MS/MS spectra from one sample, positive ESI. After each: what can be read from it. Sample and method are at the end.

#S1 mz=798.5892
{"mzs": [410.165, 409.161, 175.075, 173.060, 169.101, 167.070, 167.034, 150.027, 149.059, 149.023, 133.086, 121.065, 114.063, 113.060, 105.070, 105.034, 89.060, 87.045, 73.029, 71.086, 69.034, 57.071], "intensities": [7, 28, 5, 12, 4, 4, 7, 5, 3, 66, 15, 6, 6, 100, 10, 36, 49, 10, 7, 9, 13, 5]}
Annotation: By mass alone: 89.060 C4H9O2+, 87.045 C4H7O2+, 73.029 C3H5O2+, 71.086 C5H11+, 57.071 C4H9+. Formula: undetermined. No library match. Eluted at 1218 s.

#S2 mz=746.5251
{"mzs": [228.204, 227.200, 195.081, 179.107, 175.075, 173.060, 169.101, 167.070, 153.091, 151.112, 149.060, 133.086, 114.063, 113.060, 106.037, 105.034, 95.050, 89.060, 87.045, 73.029, 69.034, 59.050], "intensities": [3, 9, 2, 3, 5, 13, 4, 4, 3, 3, 3, 15, 7, 100, 3, 37, 3, 48, 10, 8, 12, 4], "assignment": ["", "C14H27O2+", "", "", "C11H11O2+", "", "", "C9H11O3+", "", "", "", "", "", "C6H9O2+", "", "C7H5O+", "", "C4H9O2+", "C4H7O2+", "C3H5O2+", "C4H5O+", "C3H7O+"]}
Annotation: Ion formula probably C36H76NO14+. Eluted at 1226 s.
Chance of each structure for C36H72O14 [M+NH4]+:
CCCCCCCCCCCC(=O)OCCOCCOCCOCCOCCOCCOCCOCCOCCOCCOCCOCCO: 0.34
something else: 0.66

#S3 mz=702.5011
{"mzs": [316.321, 228.204, 227.200, 179.107, 175.075, 173.060, 169.101, 167.070, 153.091, 151.112, 149.060, 133.086, 114.063, 113.060, 106.037, 105.070, 105.034, 89.060, 87.045, 73.029, 69.034, 59.050], "intensities": [3, 6, 21, 3, 5, 14, 4, 4, 3, 3, 3, 15, 7, 100, 3, 4, 37, 49, 10, 7, 11, 5], "assignment": ["", "", "C14H27O2+", "", "C11H11O2+", "", "C13H13+", "C9H11O3+", "", "", "", "", "", "C6H9O2+", "", "", "C7H5O+", "C4H9O2+", "C4H7O2+", "C3H5O2+", "C4H5O+", "C3H7O+"]}
Annotation: Likely CCCCCCCCCCCC(=O)OCCOCCOCCOCCOCCOCCOCCOCCOCCOCCOCCO or a close isomer (C34H68O13, [M+NH4]+). Eluted at 1225 s.
Chance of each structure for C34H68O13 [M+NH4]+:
CCCCCCCCCCCC(=O)OCCOCCOCCOCCOCCOCCOCCOCCOCCOCCOCCO: 0.71
something else: 0.29

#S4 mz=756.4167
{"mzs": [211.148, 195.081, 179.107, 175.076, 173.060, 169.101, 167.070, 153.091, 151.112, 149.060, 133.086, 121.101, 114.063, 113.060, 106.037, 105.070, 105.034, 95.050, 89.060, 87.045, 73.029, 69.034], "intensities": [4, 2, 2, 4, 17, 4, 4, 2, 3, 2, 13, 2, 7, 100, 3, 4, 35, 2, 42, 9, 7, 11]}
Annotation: By mass alone: 89.060 C4H9O2+, 87.045 C4H7O2+, 73.029 C3H5O2+. Ranked ion formulas (unconfirmed): C38H62NO14+ 0.29. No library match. Eluted at 1219 s.

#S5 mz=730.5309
{"mzs": [712.520, 536.416, 492.389, 474.378, 430.352, 386.326, 254.248, 175.075, 173.060, 169.101, 167.070, 149.060, 133.086, 114.063, 113.060, 105.070, 105.034, 89.060, 87.045, 73.029, 69.034, 59.050], "intensities": [3, 4, 4, 4, 5, 4, 4, 7, 14, 4, 4, 4, 16, 6, 100, 6, 38, 51, 11, 7, 13, 11], "assignment": ["", "C28H58NO8+ (C8H18O5 lost)", "C26H54NO7+", "", "", "", "C16H32NO+", "C11H11O2+", "", "C13H13+", "C9H11O3+", "", "", "", "C6H9O2+", "C8H9+", "C7H5O+", "C4H9O2+", "C4H7O2+", "C3H5O2+", "C4H5O+", "C3H7O+"]}
Annotation: Ion formula probably C36H76NO13+. This spectrum alone may not be enough to confirm it. Eluted at 1225 s.

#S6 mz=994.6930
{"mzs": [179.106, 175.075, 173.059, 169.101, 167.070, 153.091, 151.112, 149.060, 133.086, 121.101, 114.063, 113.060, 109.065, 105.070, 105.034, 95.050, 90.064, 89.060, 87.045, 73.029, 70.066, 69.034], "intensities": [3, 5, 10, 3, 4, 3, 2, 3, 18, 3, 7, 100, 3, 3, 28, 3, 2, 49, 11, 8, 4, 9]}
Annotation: By mass alone: 89.060 C4H9O2+, 87.045 C4H7O2+, 73.029 C3H5O2+. Formula: undetermined. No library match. Eluted at 1225 s.

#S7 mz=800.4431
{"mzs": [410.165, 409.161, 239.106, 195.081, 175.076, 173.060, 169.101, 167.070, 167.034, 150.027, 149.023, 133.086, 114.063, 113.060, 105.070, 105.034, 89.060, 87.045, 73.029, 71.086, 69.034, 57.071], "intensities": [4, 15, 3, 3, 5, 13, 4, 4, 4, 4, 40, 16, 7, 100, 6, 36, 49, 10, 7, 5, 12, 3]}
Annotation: By mass alone: 89.060 C4H9O2+, 87.045 C4H7O2+, 73.029 C3H5O2+, 71.086 C5H11+. Formula: undetermined. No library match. Eluted at 1222 s.

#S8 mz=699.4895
{"mzs": [228.204, 227.200, 179.107, 175.075, 173.060, 169.101, 167.070, 151.112, 149.060, 133.086, 121.065, 114.063, 113.060, 106.037, 105.070, 105.034, 103.076, 89.060, 87.045, 73.029, 69.034, 59.050], "intensities": [5, 33, 3, 7, 13, 4, 4, 3, 3, 14, 3, 7, 100, 3, 5, 38, 5, 47, 9, 7, 12, 7], "assignment": ["", "C14H27O2+", "", "C11H11O2+", "", "C13H13+", "C9H11O3+", "", "", "", "", "", "C6H9O2+", "", "C8H9+", "C7H5O+", "C5H11O2+", "C4H9O2+", "C4H7O2+", "C3H5O2+", "C4H5O+", "C3H7O+"]}
Annotation: Likely CCCCCCCCCCCC(=O)OCCOCCOCCOCCOCCOCCOCCOCCOCCOCCOCCOC or a close isomer (C35H70O13, [M+H]+). Eluted at 1220 s.
Chance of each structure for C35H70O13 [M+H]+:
CCCCCCCCCCCC(=O)OCCOCCOCCOCCOCCOCCOCCOCCOCCOCCOCCOC: 0.71
something else: 0.29

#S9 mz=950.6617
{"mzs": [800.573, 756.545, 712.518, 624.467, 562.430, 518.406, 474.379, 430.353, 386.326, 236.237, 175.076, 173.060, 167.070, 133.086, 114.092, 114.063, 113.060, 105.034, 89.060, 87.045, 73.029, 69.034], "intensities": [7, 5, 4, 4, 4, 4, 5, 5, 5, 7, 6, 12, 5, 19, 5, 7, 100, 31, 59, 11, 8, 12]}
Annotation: By mass alone: 89.060 C4H9O2+, 87.045 C4H7O2+, 73.029 C3H5O2+. Formula: undetermined. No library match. Eluted at 1224 s.

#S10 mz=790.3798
{"mzs": [173.059, 147.065, 133.086, 129.055, 122.068, 121.065, 119.049, 113.060, 111.044, 106.074, 105.070, 105.034, 93.070, 89.060, 87.045, 83.050, 73.029, 69.034], "intensities": [3, 8, 4, 7, 4, 41, 2, 24, 4, 7, 100, 9, 5, 13, 4, 3, 3, 12], "assignment": ["", "C6H11O4+", "", "C6H9O3+", "", "C8H9O+", "", "C6H9O2+", "", "", "C8H9+", "C7H5O+", "C7H9+", "", "", "", "", "C4H5O+"]}
Annotation: Ion formula probably C44H56NO12+. Another ion of the same compound would help confirm this. Eluted at 1219 s.

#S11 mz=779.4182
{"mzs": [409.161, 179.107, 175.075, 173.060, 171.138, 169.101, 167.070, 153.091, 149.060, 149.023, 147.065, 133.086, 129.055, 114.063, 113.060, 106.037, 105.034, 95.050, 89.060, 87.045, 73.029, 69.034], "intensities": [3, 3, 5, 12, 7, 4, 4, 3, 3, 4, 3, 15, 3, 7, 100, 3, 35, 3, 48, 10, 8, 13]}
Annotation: By mass alone: 89.060 C4H9O2+, 87.045 C4H7O2+, 73.029 C3H5O2+. Formula: undetermined. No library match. Eluted at 1227 s.

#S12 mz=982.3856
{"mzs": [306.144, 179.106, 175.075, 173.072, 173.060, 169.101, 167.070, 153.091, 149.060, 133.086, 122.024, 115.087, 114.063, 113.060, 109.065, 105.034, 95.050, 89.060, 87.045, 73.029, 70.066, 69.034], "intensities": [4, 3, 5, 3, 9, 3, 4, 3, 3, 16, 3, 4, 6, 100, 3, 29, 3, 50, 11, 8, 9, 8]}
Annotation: By mass alone: 89.060 C4H9O2+, 87.045 C4H7O2+, 73.029 C3H5O2+, 70.066 C4H8N+. Formula: undetermined. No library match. Eluted at 1226 s.

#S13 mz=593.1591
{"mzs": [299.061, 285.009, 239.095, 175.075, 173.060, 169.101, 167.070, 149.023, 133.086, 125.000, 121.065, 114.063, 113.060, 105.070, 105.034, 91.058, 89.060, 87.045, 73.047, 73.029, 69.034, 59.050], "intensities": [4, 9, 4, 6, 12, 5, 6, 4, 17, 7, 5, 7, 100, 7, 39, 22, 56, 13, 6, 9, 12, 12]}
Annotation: By mass alone: 89.060 C4H9O2+, 87.045 C4H7O2+, 73.029 C3H5O2+, 59.050 C3H7O+. Formula: undetermined. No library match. Eluted at 1224 s.

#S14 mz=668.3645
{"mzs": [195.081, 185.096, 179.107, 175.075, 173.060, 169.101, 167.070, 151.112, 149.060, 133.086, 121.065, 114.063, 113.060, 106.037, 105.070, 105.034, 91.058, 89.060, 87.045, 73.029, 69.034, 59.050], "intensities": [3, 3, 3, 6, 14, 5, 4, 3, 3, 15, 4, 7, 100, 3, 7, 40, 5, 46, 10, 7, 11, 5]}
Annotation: By mass alone: 89.060 C4H9O2+, 87.045 C4H7O2+, 73.029 C3H5O2+. Ranked ion formulas (unconfirmed): C34H54NO12+ 0.28. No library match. Eluted at 1221 s.

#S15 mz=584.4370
{"mzs": [228.204, 227.200, 199.169, 171.138, 133.086, 113.060, 105.034, 103.076, 89.060, 59.050], "intensities": [15, 100, 2, 4, 2, 8, 4, 12, 8, 16], "assignment": ["", "C14H27O2+", "", "", "", "C6H9O2+", "", "C5H11O2+", "C4H9O2+", "C3H7O+"]}
Annotation: Likely CCCCCCCCCCCC(=O)OCCOCCOCCOCCOCCOCCOCCOCCOC or a close isomer (C29H58O10, [M+NH4]+). Class: Fatty Acyls. Eluted at 1225 s.
Chance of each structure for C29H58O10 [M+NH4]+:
CCCCCCCCCCCC(=O)OCCOCCOCCOCCOCCOCCOCCOCCOC: 0.72
something else: 0.28

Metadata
Source: Theonella swinhoei
MS platform: Q Exactive
Sample: strain: yellow chemotype
Data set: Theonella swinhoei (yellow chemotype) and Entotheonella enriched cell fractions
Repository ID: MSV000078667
